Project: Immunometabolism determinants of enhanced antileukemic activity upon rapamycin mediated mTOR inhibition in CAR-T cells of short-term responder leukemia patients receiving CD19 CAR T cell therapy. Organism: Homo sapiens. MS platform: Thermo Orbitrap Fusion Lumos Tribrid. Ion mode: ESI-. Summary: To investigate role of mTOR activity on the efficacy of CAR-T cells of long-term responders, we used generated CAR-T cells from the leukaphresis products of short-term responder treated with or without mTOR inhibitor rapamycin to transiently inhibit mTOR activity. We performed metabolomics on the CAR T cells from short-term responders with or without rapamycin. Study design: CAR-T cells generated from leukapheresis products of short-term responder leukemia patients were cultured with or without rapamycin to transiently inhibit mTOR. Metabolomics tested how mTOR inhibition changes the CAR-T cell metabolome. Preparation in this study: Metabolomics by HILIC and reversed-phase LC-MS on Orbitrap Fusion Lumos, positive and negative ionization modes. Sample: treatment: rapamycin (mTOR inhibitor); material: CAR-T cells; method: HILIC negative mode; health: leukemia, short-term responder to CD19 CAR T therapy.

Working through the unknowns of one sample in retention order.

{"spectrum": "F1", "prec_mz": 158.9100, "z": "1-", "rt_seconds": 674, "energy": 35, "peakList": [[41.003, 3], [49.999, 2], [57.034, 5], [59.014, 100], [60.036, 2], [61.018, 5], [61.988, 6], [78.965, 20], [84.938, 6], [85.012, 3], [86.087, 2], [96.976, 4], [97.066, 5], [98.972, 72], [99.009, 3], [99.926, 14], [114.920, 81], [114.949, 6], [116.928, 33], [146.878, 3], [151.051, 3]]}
Reads as inorganic or metal-containing ion. The spectrum may be mixed.

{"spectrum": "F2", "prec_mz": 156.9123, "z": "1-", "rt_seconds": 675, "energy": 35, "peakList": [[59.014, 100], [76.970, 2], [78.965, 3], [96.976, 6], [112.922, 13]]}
Formula: undetermined. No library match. The spectrum may be mixed.

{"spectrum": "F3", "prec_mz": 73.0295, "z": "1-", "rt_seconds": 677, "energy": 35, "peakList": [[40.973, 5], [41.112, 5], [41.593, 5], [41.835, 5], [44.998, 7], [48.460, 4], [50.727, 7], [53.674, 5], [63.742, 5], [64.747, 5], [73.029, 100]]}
Losses from the precursor: C2H4 to 44.998. Ion formula C3H5O2-; adduct and structure open. This scan alone may not settle the call.

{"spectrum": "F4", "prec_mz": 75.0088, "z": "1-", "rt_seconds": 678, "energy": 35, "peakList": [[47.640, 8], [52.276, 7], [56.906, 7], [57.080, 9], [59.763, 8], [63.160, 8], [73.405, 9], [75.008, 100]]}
Ion formula C2H3O3-; adduct and structure open. This scan alone may not settle the call.

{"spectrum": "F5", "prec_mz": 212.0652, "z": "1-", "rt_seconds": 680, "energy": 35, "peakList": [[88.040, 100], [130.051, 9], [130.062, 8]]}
By mass alone: 130.051 C5H8NO3-, 88.040 C3H6NO2-. Formula: undetermined. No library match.

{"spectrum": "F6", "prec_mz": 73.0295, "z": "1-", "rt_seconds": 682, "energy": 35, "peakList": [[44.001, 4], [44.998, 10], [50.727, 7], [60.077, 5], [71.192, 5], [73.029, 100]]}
Losses from the precursor: C2H4 to 44.998. Ion formula C3H5O2-; adduct and structure open.

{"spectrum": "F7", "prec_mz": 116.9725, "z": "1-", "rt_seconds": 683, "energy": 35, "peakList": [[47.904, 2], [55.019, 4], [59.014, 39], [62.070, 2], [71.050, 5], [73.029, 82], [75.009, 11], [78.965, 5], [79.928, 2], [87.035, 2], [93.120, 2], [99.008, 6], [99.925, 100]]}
Formula: undetermined. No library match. The spectrum may be mixed.

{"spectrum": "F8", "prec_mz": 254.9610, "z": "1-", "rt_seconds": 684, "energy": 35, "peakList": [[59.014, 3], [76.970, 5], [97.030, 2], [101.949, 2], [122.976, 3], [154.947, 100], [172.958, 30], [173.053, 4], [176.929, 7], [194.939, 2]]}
Reads as inorganic or metal-containing ion. The spectrum may be mixed.

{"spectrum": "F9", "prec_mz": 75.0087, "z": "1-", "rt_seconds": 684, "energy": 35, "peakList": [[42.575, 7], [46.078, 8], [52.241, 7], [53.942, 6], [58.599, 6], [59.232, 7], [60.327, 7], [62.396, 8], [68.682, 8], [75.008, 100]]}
Ion formula C2H3O3-; adduct and structure open. This scan alone may not settle the call.

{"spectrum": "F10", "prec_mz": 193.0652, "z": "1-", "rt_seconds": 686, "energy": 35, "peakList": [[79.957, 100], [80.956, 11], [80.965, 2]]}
C6H13N2O3S-; most likely C6H14N2O3S as [M-H]-. No structure assigned.

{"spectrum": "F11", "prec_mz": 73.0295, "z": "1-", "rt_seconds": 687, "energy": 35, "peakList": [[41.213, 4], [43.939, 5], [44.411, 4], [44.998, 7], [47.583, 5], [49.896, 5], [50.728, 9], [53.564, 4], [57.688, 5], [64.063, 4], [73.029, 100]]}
Losses from the precursor: C2H4 to 44.998. Ion formula C3H5O2-; adduct and structure open.

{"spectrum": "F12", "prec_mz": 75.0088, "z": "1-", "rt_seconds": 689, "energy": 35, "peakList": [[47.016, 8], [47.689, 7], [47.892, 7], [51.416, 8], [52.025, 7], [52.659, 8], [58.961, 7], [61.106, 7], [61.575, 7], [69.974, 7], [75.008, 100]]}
Ion formula C2H3O3-; adduct and structure open.

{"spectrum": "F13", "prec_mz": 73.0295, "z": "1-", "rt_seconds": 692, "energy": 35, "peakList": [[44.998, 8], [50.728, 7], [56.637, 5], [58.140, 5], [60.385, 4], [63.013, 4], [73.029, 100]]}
Losses from the precursor: C2H4 to 44.998. Ion formula C3H5O2-; adduct and structure open. This scan alone may not settle the call.

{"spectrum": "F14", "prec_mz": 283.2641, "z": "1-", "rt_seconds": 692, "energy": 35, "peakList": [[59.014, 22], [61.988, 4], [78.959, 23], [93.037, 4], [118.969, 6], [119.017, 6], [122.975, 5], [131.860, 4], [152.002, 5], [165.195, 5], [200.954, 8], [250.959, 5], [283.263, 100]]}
Ion formula C18H35O2-; adduct and structure open.

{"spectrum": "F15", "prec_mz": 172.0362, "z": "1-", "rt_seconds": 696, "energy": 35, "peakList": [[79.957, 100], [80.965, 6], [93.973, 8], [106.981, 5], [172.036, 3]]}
Reads as multiply charged ion. Another ion of the same compound would help confirm this.

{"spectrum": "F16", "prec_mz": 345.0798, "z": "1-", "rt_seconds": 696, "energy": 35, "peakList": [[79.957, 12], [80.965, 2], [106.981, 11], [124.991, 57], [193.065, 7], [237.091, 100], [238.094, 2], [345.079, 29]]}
Fragments: 237.091 C8H17N2O4S-, 193.065 C6H13N2O3S-, 124.991 C2H5O4S-, 106.981 C2H3O3S-. [M-H]- of C10H22N2O7S2; a weak lead is O=S(=O)(O)CCOS(=O)(=O)CCN1CCN(CCO)CC1 or something close to it.
Structure candidates for C10H22N2O7S2 [M-H]-, most likely first: O=S(=O)(O)CCOS(=O)(=O)CCN1CCN(CCO)CC1, p=0.40 | other, p=0.60
